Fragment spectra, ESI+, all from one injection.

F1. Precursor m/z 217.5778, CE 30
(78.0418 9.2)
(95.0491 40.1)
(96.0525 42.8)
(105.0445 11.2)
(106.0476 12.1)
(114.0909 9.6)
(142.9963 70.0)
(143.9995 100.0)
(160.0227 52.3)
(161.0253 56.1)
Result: No confident match or formula. Eluted at 375 s.

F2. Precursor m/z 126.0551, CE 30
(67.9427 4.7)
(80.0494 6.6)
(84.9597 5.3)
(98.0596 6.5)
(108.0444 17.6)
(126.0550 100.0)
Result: Likely formula C6H7NO2 ([M+H]+, ion C6H8NO2+). Eluted at 814 s.
Fragment ions: 126.0550 = C6H8NO2+ precursor; 108.0444 = C6H6NO+; 98.0596 = C5H8NO+; 80.0494 = C5H6N+
Structure candidates for C6H7NO2 [M+H]+, most likely first: 4-Aminocatechol, Nc1ccc(O)c(O)c1 (7%); 4-hydroxy-2-methyl-4H-pyridin-3-one, CC1=NC=CC(O)C1=O (4%); not listed (89%)

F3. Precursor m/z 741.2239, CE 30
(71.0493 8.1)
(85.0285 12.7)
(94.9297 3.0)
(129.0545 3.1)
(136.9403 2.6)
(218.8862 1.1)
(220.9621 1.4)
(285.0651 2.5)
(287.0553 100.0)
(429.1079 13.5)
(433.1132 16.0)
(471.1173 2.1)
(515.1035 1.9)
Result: Tentatively CC1OC(Oc2c(-c3ccc(O)cc3)oc3cc(OC4OC(CO)C(O)C(O)C4OC4OC(C)C(O)C(O)C4O)cc(O)c3c2=O)C(O)C(O)C1O or a related isomer (C33H40O19, [M+H]+). Class: Flavonoids. Eluted at 407 s.
Fragment ions: 433.1132 = C21H21O10+; 429.1079 = C11H25O17+; 287.0553 = C15H11O6+; 85.0285 = C4H5O2+; 71.0493 = C4H7O+
Structure candidates for C33H40O19 [M+H]+, most likely first: Kaempferol-3-Glucoside-2''-Rhamnoside-7-Rhamnoside, CC1OC(Oc2cc(O)c3c(=O)c(OC4OC(CO)C(O)C(O)C4OC4OC(C)C(O)C(O)C4O)c(-c4ccc(O)cc4)oc3c2)C(O)C(O)C1O (16%); CC1OC(Oc2cc(O)c3c(=O)c(OC4OC(C)C(O)C(O)C4OC4OC(CO)C(O)C(O)C4O)c(-c4ccc(O)cc4)oc3c2)C(O)C(O)C1O (10%); CC1OC(Oc2c(-c3ccc(O)cc3)oc3cc(OC4OC(CO)C(O)C(O)C4OC4OC(C)C(O)C(O)C4O)cc(O)c3c2=O)C(O)C(O)C1O (9%); CC1OC(Oc2cc(O)c3c(=O)c(OC4OC(C)C(OC5OC(CO)C(O)C(O)C5O)C(O)C4O)c(-c4ccc(O)cc4)oc3c2)C(O)C(O)C1O (8%); not listed (57%)

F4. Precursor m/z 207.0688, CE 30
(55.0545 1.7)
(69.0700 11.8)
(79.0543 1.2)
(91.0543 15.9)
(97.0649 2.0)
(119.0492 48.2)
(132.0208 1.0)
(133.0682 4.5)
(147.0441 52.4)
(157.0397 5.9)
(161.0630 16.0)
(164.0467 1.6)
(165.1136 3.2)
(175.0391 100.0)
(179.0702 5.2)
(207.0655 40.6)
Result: Small ions: 91.0543 C7H7+, 69.0700 C5H9+. The spectrum may be mixed. Eluted at 387 s.

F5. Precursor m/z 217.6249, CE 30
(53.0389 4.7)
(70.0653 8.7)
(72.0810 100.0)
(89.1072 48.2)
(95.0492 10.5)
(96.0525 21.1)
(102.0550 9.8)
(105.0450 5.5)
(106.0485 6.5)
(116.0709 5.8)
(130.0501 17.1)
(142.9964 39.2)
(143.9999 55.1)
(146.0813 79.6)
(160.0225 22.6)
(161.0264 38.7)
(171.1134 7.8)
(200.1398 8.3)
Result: Not annotated. Eluted at 565 s.

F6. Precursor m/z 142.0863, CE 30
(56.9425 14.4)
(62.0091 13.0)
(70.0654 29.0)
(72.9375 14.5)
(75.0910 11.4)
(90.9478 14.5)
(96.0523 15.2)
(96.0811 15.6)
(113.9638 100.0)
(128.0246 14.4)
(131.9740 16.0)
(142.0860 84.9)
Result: Ion formula probably C7H12NO2+. Some main peaks are unassigned, so the spectrum may be mixed. The spectrum may be mixed. Eluted at 889 s.

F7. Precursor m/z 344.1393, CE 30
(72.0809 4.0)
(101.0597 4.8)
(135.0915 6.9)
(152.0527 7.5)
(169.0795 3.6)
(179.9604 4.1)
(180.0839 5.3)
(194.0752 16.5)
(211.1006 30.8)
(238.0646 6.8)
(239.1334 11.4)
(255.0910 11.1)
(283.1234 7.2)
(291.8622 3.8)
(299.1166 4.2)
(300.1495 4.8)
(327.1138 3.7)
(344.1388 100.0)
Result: Precursor loses NH3 to 327.1138, CO2 to 300.1495, CH3NO to 299.1166. Formula candidates: C13H22N5O4S+ (84% of fragment height). The first would be C13H21N5O4S as [M+H]+. Under C13H22N5O4S+: fragment formulas: 300.1495 C12H22N5O2S+, 299.1166 C12H19N4O3S+, 283.1234 C12H19N4O2S+, 255.0910 C10H15N4O2S+, 239.1334 C11H19N4S+, 238.0646 C10H12N3O2S+, 194.0752 C9H12N3S+, 180.0839 C10H14NS+, 169.0795 C8H13N2S+, 152.0527 C8H10NS+, 135.0915 C8H11N2+, 101.0597 C5H9O2+, 72.0809 C4H10N+. Eluted at 528 s.

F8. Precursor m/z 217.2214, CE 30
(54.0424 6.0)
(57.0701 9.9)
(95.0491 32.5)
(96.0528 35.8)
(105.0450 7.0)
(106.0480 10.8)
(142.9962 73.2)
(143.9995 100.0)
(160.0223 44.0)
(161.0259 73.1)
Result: Not annotated. Eluted at 374 s.

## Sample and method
Species: Arabidopsis thaliana
Instrument: Thermo Q Exactive HF hybrid Orbitrap
Sample: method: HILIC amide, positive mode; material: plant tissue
Data set: Arabidopsis Nit1 knockout metabolomics
Accession: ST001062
